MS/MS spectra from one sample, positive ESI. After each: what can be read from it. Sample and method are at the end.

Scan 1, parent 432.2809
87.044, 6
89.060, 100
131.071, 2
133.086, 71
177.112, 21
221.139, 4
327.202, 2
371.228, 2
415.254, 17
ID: By mass alone: 133.086 C6H13O3+, 89.060 C4H9O2+, 87.044 C4H7O2+. Commonly read as 133.086 (polyethylene glycol unit), 89.060 (polyethylene glycol unit), though other structures fit. It comes off at 3.8 min.

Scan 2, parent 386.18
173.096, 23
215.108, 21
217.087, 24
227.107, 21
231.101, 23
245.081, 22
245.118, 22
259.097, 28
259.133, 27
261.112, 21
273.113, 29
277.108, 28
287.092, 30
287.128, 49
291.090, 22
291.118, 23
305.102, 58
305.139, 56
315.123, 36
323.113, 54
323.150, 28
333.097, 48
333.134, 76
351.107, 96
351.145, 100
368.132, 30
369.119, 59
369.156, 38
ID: Unknown. It comes off at 3.8 min.

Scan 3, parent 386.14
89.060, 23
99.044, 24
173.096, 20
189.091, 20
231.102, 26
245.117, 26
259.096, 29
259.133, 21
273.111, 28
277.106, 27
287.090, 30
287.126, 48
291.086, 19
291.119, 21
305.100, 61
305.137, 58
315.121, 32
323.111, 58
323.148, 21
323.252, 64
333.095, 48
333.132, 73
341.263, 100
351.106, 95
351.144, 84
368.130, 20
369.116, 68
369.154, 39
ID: Reads as metal adduct ion. It comes off at 3.7 min.

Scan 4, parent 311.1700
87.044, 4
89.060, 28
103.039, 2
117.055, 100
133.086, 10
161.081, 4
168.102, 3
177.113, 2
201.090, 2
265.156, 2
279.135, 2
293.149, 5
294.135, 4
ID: By mass alone: 133.086 C6H13O3+, 117.055 C5H9O3+, 89.060 C4H9O2+. Commonly read as 89.060 (polyethylene glycol unit), though other structures fit. It comes off at 3.7 min.

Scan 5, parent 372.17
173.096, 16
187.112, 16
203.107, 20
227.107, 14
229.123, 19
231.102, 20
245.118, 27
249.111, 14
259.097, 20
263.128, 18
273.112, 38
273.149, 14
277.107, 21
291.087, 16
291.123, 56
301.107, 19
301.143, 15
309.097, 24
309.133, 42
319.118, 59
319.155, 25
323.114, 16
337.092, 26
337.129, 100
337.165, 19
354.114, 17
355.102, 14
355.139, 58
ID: Reads as metal adduct ion. It comes off at 3.9 min.

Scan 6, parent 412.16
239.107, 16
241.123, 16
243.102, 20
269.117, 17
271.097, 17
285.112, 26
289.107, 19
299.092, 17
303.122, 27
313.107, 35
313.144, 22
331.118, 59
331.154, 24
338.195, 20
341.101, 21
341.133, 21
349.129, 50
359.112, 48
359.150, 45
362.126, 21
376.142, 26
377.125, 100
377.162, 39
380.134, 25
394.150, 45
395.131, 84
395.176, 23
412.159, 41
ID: No annotation. It comes off at 3.9 min.

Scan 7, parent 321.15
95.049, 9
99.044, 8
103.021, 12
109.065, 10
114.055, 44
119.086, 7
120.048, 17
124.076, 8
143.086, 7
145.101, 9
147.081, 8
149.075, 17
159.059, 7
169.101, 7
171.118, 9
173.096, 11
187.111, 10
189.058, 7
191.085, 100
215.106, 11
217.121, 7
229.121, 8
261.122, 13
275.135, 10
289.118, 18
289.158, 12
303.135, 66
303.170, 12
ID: By mass alone: 171.118 C13H15+, 145.101 C11H13+, 124.076 C7H10NO+, 119.086 C9H11+, 114.055 C5H8NO2+, 109.065 C7H9O+, 99.044 C5H7O2+, 95.049 C6H7O+. It comes off at 3.8 min.

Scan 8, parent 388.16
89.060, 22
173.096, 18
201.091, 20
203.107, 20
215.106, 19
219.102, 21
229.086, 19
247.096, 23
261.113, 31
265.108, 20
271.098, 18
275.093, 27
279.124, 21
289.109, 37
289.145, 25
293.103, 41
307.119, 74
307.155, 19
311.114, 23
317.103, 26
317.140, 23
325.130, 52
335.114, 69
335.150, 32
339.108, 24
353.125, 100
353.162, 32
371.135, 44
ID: By mass alone: 89.060 C4H9O2+. Commonly read as 89.060 (polyethylene glycol unit), though other structures fit. It comes off at 3.9 min.

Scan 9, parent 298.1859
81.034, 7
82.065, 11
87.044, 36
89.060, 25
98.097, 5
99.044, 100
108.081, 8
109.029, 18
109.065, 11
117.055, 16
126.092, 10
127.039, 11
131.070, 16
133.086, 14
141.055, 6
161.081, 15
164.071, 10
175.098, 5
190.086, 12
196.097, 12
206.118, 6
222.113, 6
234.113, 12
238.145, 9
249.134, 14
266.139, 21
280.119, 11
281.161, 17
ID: By mass alone: 133.086 C6H13O3+, 89.060 C4H9O2+, 87.044 C4H7O2+, 82.065 C5H8N+, 81.034 C5H5O+. Commonly read as 89.060 (polyethylene glycol unit), though other structures fit. It comes off at 3.9 min.

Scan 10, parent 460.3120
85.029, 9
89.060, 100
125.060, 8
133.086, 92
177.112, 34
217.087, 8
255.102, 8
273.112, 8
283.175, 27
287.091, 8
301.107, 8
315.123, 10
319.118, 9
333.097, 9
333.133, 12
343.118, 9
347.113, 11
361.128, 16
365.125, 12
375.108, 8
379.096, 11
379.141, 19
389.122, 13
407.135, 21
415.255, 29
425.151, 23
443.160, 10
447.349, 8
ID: By mass alone: 133.086 C6H13O3+, 125.060 C7H9O2+, 89.060 C4H9O2+, 85.029 C4H5O2+. Commonly read as 133.086 (polyethylene glycol unit), 89.060 (polyethylene glycol unit), though other structures fit. It comes off at 3.9 min.

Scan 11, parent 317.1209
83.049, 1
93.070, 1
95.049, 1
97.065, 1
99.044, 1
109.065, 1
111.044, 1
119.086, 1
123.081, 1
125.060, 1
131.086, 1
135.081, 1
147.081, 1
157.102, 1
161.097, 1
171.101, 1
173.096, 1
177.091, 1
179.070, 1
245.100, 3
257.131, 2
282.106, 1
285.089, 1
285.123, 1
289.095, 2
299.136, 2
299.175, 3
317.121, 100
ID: By mass alone: 135.081 C9H11O+, 123.081 C8H11O+, 119.086 C9H11+, 111.044 C6H7O2+, 109.065 C7H9O+, 95.049 C6H7O+, 93.070 C7H9+, 83.049 C5H7O+. It comes off at 3.9 min.

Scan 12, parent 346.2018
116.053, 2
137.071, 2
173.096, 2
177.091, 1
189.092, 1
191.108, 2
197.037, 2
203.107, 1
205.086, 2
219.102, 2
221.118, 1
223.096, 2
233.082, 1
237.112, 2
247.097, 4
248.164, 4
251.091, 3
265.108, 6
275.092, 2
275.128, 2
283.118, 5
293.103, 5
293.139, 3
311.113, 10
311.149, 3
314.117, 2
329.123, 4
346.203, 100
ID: By mass alone: 137.071 C7H9N2O+. It comes off at 3.7 min.

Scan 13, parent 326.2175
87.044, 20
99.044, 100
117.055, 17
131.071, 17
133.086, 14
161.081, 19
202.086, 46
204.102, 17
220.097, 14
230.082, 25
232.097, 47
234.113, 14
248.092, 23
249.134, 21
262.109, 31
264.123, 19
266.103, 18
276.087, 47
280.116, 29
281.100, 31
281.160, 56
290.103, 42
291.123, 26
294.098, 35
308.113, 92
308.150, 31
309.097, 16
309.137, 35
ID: By mass alone: 133.086 C6H13O3+, 117.055 C5H9O3+, 99.044 C5H7O2+, 87.044 C4H7O2+. It comes off at 3.8 min.

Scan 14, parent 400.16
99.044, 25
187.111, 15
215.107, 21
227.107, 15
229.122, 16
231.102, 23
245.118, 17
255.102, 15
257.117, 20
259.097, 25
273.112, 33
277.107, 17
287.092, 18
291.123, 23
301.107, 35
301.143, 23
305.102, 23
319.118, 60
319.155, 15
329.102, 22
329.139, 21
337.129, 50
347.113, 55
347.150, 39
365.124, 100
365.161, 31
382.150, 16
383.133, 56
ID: By mass alone: 99.044 C5H7O2+. It comes off at 3.9 min.

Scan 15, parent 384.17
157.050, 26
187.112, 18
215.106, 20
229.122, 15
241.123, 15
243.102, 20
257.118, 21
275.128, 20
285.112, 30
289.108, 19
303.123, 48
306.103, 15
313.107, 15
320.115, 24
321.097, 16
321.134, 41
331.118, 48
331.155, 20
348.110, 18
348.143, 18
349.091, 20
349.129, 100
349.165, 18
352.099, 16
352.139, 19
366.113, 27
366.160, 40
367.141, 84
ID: Unassigned. It comes off at 3.9 min.

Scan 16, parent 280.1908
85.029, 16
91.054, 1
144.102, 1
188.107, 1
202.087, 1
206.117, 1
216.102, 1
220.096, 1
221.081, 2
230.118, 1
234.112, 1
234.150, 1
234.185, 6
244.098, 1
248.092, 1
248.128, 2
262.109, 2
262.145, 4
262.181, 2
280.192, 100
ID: By mass alone: 91.054 C7H7+, 85.029 C4H5O2+. It comes off at 3.7 min.

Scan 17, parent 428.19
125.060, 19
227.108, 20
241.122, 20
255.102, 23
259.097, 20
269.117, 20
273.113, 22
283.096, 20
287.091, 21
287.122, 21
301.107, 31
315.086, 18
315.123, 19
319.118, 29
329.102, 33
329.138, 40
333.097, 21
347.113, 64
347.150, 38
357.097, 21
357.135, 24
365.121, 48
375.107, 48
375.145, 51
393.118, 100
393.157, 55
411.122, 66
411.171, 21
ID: By mass alone: 125.060 C7H9O2+. It comes off at 3.8 min.

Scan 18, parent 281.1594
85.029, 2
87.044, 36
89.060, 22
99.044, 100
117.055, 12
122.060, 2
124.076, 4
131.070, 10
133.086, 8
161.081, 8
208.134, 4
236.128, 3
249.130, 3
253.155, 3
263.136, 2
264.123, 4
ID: By mass alone: 161.081 C7H13O4+, 133.086 C6H13O3+, 131.070 C6H11O3+, 117.055 C5H9O3+, 89.060 C4H9O2+, 87.044 C4H7O2+. Commonly read as 89.060 (polyethylene glycol unit), though other structures fit. It comes off at 3.8 min.

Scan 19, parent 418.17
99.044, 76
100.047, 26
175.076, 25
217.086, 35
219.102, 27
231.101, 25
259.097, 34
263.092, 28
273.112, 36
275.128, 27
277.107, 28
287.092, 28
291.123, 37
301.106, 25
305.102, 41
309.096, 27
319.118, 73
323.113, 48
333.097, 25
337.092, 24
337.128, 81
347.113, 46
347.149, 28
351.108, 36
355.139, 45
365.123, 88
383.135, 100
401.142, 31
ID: By mass alone: 99.044 C5H7O2+. It comes off at 3.9 min.

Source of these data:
Source given for the study: environmental samples
Mass spectrometer: Q Exactive
Preparation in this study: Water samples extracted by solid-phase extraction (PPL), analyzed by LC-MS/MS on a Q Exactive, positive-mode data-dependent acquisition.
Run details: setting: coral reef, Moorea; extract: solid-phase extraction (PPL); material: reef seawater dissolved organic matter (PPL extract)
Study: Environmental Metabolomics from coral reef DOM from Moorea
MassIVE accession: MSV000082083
